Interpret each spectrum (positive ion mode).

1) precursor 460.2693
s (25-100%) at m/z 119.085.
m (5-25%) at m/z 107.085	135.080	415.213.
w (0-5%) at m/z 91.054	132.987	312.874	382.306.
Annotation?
Formula candidates: C26H38NO6+ 0.67. Under C26H38NO6+: fragments: 135.080 C9H11O+, 119.085 C9H11+, 107.085 C8H11+. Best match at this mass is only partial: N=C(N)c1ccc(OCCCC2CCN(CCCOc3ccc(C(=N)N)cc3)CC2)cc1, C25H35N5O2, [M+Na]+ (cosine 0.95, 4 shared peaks). Retention time: 16.8 min.

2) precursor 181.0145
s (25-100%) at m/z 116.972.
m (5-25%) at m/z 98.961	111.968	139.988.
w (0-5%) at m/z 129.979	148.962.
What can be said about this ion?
Reads as inorganic or metal-containing ion. Retention time: 16.8 min.

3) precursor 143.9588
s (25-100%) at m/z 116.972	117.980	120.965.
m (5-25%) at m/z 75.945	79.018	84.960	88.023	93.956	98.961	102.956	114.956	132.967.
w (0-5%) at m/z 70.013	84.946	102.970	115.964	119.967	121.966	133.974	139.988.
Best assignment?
Reads as inorganic or metal-containing ion. Retention time: 16.9 min.

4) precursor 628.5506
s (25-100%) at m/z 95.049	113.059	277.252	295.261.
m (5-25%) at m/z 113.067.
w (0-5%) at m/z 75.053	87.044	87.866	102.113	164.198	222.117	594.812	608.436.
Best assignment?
C37H74NO6+; most likely C37H70O6 as [M+NH4]+. No structure assigned. Retention time: 15.6 min.
Peaks: 87.044: C4H7O2+; 95.049: C6H7O+; 113.059: C6H9O2+; 277.252: C19H33O+

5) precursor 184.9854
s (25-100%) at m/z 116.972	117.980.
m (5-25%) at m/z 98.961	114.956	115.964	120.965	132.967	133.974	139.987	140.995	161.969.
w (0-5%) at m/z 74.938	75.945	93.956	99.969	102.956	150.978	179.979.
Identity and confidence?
Reads as inorganic or metal-containing ion. Retention time: 15.7 min.

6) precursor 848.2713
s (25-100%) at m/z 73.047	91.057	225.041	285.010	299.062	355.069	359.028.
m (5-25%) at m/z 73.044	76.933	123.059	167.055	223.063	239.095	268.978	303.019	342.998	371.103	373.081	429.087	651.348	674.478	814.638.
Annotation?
Reads as siloxane background ion. Retention time: 16.1 min.

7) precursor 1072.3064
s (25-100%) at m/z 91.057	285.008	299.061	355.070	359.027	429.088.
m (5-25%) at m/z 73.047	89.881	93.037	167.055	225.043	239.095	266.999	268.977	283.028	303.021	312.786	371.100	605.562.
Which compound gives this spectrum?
Reads as siloxane background ion. Retention time: 16.3 min.

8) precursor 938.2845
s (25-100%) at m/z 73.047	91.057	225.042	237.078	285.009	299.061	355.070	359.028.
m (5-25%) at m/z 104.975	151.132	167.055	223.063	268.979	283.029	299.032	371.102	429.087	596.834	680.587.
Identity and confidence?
Reads as siloxane background ion. Retention time: 16.1 min.

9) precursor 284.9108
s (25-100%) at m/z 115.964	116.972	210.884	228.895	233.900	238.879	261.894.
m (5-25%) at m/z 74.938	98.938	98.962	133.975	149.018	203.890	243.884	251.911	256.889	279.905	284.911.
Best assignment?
Reads as inorganic or metal-containing ion. Retention time: 16.8 min.

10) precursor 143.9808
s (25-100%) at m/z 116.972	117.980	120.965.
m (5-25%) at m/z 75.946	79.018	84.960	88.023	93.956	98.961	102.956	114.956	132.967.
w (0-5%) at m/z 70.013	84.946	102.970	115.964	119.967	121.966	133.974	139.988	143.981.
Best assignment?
Reads as inorganic or metal-containing ion. Retention time: 16.8 min.

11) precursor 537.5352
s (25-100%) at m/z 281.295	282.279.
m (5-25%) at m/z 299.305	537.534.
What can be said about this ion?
Likely N-[2-(hexadecanoylamino)ethyl]hexadecanamide, CCCCCCCCCCCCCCCC(=O)NCCNC(=O)CCCCCCCCCCCCCCC or a close isomer (C34H68N2O2, [M+H]+). Likely class: Fatty Acyls. Retention time: 16.4 min.
Peaks: 281.295: C18H37N2+; 282.279: C18H36NO+; 299.305: C18H39N2O+; 537.534: C34H69N2O2+ precursor
Candidates for C34H68N2O2 [M+H]+, with the chance of each: N-[2-(hexadecanoylamino)ethyl]hexadecanamide, CCCCCCCCCCCCCCCC(=O)NCCNC(=O)CCCCCCCCCCCCCCC 0.73; 2-hexyl-N-[2-(2-hexyldecanoylamino)ethyl]decanamide, CCCCCCCCC(CCCCCC)C(=O)NCCNC(=O)C(CCCCCC)CCCCCCCC 0.04; other 0.23

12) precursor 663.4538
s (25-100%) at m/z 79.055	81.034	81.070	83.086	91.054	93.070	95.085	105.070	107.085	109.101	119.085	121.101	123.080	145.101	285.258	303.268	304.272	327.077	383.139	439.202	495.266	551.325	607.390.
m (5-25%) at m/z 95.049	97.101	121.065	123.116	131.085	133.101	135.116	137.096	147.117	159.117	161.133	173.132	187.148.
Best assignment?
[M+H]+ of C42H63O4P; a weak lead is Tris(2,4-di-tert-butylphenyl)phosphate, CC(C)(C)c1ccc(OP(=O)(Oc2ccc(C(C)(C)C)cc2C(C)(C)C)Oc2ccc(C(C)(C)C)cc2C(C)(C)C)c(C(C)(C)C)c1 or something close to it. A better scan would help confirm this. Retention time: 16.0 min.
Peaks: 79.055: C6H7+; 81.034: C5H5O+; 81.070: C6H9+; 83.086: C6H11+; 91.054: C7H7+; 93.070: C7H9+; 95.049: C6H7O+; 95.085: C7H11+; 97.101: C7H13+; 105.070: C8H9+; 107.085: C8H11+; 109.101: C8H13+; 119.085: C9H11+; 121.065: C8H9O+; 123.080: C8H11O+; 131.085: C10H11+; 137.096: C9H13O+; 145.101: C11H13+; 147.117: C11H15+; 159.117: C12H15+; 161.133: C12H17+; 173.132: C13H17+; 187.148: C14H19+; 285.258: C21H33+; 303.268: C21H35O+; 327.077: C18H16O4P+; 383.139: C22H24O4P+; 439.202: C26H32O4P+; 495.266: C30H40O4P+ loss of C12H24; 607.390: C38H56O4P+ loss of C4H8
Candidates for C42H63O4P [M+H]+, with the chance of each: Tris(2,4-di-tert-butylphenyl)phosphate, CC(C)(C)c1ccc(OP(=O)(Oc2ccc(C(C)(C)C)cc2C(C)(C)C)Oc2ccc(C(C)(C)C)cc2C(C)(C)C)c(C(C)(C)C)c1 0.45; tris(3,5-ditert-butylphenyl) phosphate, CC(C)(C)c1cc(OP(=O)(Oc2cc(C(C)(C)C)cc(C(C)(C)C)c2)Oc2cc(C(C)(C)C)cc(C(C)(C)C)c2)cc(C(C)(C)C)c1 0.04; tris[2-(2,4,4-trimethylpentan-2-yl)phenyl] phosphate, CC(C)(C)CC(C)(C)c1ccccc1OP(=O)(Oc1ccccc1C(C)(C)CC(C)(C)C)Oc1ccccc1C(C)(C)CC(C)(C)C 0.03; other 0.48

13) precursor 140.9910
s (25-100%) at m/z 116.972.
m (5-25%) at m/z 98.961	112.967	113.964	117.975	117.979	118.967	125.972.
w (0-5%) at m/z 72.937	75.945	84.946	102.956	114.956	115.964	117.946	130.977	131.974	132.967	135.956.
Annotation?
Reads as inorganic or metal-containing ion. Retention time: 16.9 min.

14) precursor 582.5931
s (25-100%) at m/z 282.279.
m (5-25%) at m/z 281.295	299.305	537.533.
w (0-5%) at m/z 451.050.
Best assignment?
[M+NH4]+ of C36H72N2O2; a weak lead is N-[2-(hexadecanoylamino)ethyl]octadecanamide, CCCCCCCCCCCCCCCCCC(=O)NCCNC(=O)CCCCCCCCCCCCCCC or something close to it. Retention time: 16.3 min.
Peaks: 281.295: C18H37N2+; 282.279: C18H36NO+; 299.305: C18H39N2O+; 537.533: C34H69N2O2+ loss of C2H7N
Candidates for C36H72N2O2 [M+NH4]+, with the chance of each: N-[2-(hexadecanoylamino)ethyl]octadecanamide, CCCCCCCCCCCCCCCCCC(=O)NCCNC(=O)CCCCCCCCCCCCCCC 0.38; other 0.62

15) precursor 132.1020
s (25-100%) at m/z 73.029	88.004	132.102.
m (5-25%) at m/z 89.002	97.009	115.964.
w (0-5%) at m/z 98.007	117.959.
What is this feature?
[M]+ of C6H14NO2; best candidate, uncertain: 2-formyloxyethyl(trimethyl)azanium, C[N+](C)(C)CCOC=O. Likely class: Organonitrogen compounds. Retention time: 16.8 min.
Peaks: 73.029: C3H5O2+ loss of C3H9N; 132.102: C6H14NO2+ precursor
Candidates for C6H14NO2 [M]+, with the chance of each: 2-formyloxyethyl(trimethyl)azanium, C[N+](C)(C)CCOC=O 0.54; other 0.46

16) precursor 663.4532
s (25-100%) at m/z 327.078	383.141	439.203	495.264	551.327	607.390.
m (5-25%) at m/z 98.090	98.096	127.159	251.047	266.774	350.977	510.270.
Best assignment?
Precursor loses C4H8 to 607.390. Formula candidates: C42H64O4P+ 0.64. The first would be C42H63O4P as [M+H]+. Under C42H64O4P+: fragment formulas: 607.390 C38H56O4P+, 551.327 C34H48O4P+, 495.264 C30H40O4P+, 439.203 C26H32O4P+, 383.141 C22H24O4P+, 327.078 C18H16O4P+, 251.047 C12H12O4P+. Retention time: 16.5 min.

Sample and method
The study covers: Homo sapiens, Solanum lycopersicum
Instrument: Q Exactive
Material: mixture of extracts
Group: mixture percent fecal 1_fecal 2_tomato_serum: 75_0_0_25
Extract: 70/30 methanol/water, SPE
Method: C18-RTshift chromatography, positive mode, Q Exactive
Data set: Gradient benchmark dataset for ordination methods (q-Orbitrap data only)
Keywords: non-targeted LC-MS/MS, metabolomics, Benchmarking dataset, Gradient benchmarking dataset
